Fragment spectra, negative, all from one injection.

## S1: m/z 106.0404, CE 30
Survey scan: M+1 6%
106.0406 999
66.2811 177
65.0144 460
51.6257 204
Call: Ion C5H4N3-, likely [M-H]- of C5H5N3; structure open. This scan alone may not settle the call. RT = 26.2 min.
Assigned peaks: 65.0144 = C3HN2- loss of C2H3N; 106.0406 = C5H4N3- precursor

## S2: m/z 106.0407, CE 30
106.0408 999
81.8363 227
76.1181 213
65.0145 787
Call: Ion C5H4N3-, likely [M-H]- of C5H5N3; structure open. This scan alone may not settle the call. RT = 26.3 min.
Assigned peaks: 65.0145 = C3HN2- loss of C2H3N; 106.0408 = C5H4N3- precursor

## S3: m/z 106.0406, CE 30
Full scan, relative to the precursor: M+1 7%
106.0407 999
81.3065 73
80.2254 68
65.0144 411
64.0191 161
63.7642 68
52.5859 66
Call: Ion C5H4N3-, likely [M-H]- of C5H5N3; structure open. This scan alone may not settle the call. RT = 26.4 min.
Assigned peaks: 64.0191 = C4H2N- loss of CH2N2; 65.0144 = C3HN2- loss of C2H3N; 106.0407 = C5H4N3- precursor

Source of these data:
Mass spectrometer: Thermo Q Exactive HF hybrid Orbitrap
Sample: run type: pooled QC; material: HEK cells; chromatography: HILIC; XBridge BEH Amide (100 x 2.1mm,2.5um)
Data set: Photoaffinity ligand of Cystic Fibrosis corrector VX-445 identifies SCCPDH as an off-target
